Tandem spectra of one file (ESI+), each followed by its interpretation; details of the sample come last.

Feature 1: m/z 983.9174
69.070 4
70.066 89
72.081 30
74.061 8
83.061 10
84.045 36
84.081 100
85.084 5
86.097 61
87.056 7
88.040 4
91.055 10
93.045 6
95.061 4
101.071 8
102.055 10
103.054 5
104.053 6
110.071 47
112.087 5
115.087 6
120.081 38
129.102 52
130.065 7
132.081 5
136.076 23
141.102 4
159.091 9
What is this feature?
By mass alone: 159.091 C10H11N2+, 130.065 C9H8N+, 120.081 C8H10N+, 115.087 C5H11N2O+, 110.071 C5H8N3+, 103.054 C8H7+, 102.055 C4H8NO2+, 101.071 C4H9N2O+, 93.045 C5H5N2+, 91.055 C7H7+, 87.056 C3H7N2O+, 86.097 C5H12N+, 84.081 C5H10N+, 84.045 C4H6NO+, 83.061 C4H7N2+, 74.061 C3H8NO+, 72.081 C4H10N+, 70.066 C4H8N+. Often a marker: 120.081 (phenylalanine immonium), 110.071 (histidine immonium), 86.097 (leucine or isoleucine immonium); isomers are possible. RT 6.0 min.

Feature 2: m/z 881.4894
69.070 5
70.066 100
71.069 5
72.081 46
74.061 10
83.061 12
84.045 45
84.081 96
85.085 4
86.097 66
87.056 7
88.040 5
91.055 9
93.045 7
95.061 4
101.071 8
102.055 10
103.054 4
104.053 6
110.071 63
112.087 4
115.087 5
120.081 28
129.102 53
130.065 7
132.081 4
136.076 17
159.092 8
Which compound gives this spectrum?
By mass alone: 159.092 C10H11N2+, 130.065 C9H8N+, 120.081 C8H10N+, 115.087 C5H11N2O+, 110.071 C5H8N3+, 102.055 C4H8NO2+, 101.071 C4H9N2O+, 93.045 C5H5N2+, 91.055 C7H7+, 87.056 C3H7N2O+, 86.097 C5H12N+, 84.081 C5H10N+, 84.045 C4H6NO+, 83.061 C4H7N2+, 74.061 C3H8NO+, 72.081 C4H10N+, 70.066 C4H8N+. Often a marker: 120.081 (phenylalanine immonium), 110.071 (histidine immonium), 86.097 (leucine or isoleucine immonium); isomers are possible. RT 6.1 min.

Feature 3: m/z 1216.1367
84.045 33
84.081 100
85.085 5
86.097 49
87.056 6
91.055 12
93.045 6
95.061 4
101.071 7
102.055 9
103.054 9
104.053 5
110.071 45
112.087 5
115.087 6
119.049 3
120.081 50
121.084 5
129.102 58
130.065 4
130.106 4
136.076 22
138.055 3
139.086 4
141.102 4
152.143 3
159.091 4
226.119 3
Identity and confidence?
By mass alone: 120.081 C8H10N+, 115.087 C5H11N2O+, 110.071 C5H8N3+, 103.054 C8H7+, 102.055 C4H8NO2+, 101.071 C4H9N2O+, 93.045 C5H5N2+, 91.055 C7H7+, 87.056 C3H7N2O+, 86.097 C5H12N+, 84.081 C5H10N+, 84.045 C4H6NO+. Often a marker: 120.081 (phenylalanine immonium), 110.071 (histidine immonium), 86.097 (leucine or isoleucine immonium); isomers are possible. RT 6.1 min.

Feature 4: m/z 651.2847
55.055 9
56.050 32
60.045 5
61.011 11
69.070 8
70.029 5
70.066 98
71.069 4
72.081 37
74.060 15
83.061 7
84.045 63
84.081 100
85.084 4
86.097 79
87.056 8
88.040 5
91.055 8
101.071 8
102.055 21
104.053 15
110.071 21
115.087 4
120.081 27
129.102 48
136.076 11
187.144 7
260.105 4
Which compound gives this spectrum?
By mass alone: 120.081 C8H10N+, 110.071 C5H8N3+, 102.055 C4H8NO2+, 101.071 C4H9N2O+, 91.055 C7H7+, 88.040 C3H6NO2+, 87.056 C3H7N2O+, 86.097 C5H12N+, 84.081 C5H10N+, 84.045 C4H6NO+, 83.061 C4H7N2+, 74.060 C3H8NO+, 72.081 C4H10N+, 70.066 C4H8N+, 69.070 C5H9+, 56.050 C3H6N+, 55.055 C4H7+. Often a marker: 120.081 (phenylalanine immonium), 110.071 (histidine immonium), 86.097 (leucine or isoleucine immonium); isomers are possible. RT 6.1 min.

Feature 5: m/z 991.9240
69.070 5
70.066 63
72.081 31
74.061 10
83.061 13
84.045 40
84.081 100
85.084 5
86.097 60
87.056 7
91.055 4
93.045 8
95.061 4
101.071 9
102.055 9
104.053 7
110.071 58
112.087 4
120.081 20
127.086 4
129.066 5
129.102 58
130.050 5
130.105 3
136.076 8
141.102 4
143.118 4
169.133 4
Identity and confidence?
By mass alone: 120.081 C8H10N+, 110.071 C5H8N3+, 102.055 C4H8NO2+, 101.071 C4H9N2O+, 93.045 C5H5N2+, 87.056 C3H7N2O+, 86.097 C5H12N+, 84.081 C5H10N+, 84.045 C4H6NO+, 83.061 C4H7N2+, 74.061 C3H8NO+, 72.081 C4H10N+, 70.066 C4H8N+, 69.070 C5H9+. Often a marker: 120.081 (phenylalanine immonium), 110.071 (histidine immonium), 86.097 (leucine or isoleucine immonium); isomers are possible. RT 6.1 min.

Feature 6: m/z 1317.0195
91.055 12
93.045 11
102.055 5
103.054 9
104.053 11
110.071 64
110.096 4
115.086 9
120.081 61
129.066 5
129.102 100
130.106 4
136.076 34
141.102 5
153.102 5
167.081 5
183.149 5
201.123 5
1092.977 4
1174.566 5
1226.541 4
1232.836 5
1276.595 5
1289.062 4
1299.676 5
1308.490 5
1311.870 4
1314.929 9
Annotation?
By mass alone: 120.081 C8H10N+, 115.086 C5H11N2O+, 110.071 C5H8N3+, 103.054 C8H7+, 102.055 C4H8NO2+, 93.045 C5H5N2+, 91.055 C7H7+. Often a marker: 120.081 (phenylalanine immonium), 110.071 (histidine immonium); isomers are possible. RT 6.1 min.

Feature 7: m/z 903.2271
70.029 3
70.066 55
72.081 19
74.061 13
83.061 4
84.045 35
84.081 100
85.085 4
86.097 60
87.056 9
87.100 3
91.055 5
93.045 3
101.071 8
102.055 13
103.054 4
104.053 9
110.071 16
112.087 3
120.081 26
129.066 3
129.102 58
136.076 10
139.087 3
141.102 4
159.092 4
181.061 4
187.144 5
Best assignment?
By mass alone: 120.081 C8H10N+, 110.071 C5H8N3+, 102.055 C4H8NO2+, 101.071 C4H9N2O+, 87.056 C3H7N2O+, 86.097 C5H12N+, 84.081 C5H10N+, 84.045 C4H6NO+, 74.061 C3H8NO+, 72.081 C4H10N+, 70.066 C4H8N+. Often a marker: 120.081 (phenylalanine immonium), 110.071 (histidine immonium), 86.097 (leucine or isoleucine immonium); isomers are possible. RT 6.2 min.

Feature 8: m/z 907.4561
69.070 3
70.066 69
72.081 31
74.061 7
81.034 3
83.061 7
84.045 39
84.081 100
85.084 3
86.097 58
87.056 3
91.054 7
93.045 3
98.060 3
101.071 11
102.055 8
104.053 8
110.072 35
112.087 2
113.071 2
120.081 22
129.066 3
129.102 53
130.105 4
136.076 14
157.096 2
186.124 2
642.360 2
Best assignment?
By mass alone: 120.081 C8H10N+, 102.055 C4H8NO2+, 101.071 C4H9N2O+, 91.054 C7H7+, 86.097 C5H12N+, 84.081 C5H10N+, 84.045 C4H6NO+, 83.061 C4H7N2+, 74.061 C3H8NO+, 72.081 C4H10N+, 70.066 C4H8N+. Often a marker: 120.081 (phenylalanine immonium), 86.097 (leucine or isoleucine immonium), 84.081 (lysine or pipecolate immonium); isomers are possible. RT 6.2 min.

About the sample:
Sample origin: Mus musculus
Acquired on: Q Exactive Plus
Preparation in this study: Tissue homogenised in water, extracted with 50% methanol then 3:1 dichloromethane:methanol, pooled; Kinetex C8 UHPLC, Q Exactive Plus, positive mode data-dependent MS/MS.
Run details: treatment: infected, vehicle (water); strain: C3H/HeJ; health: acute Chagas disease; material: oesophagus; time: 17 days after infection; method: C8 column, positive mode, Q Exactive Plus
Project: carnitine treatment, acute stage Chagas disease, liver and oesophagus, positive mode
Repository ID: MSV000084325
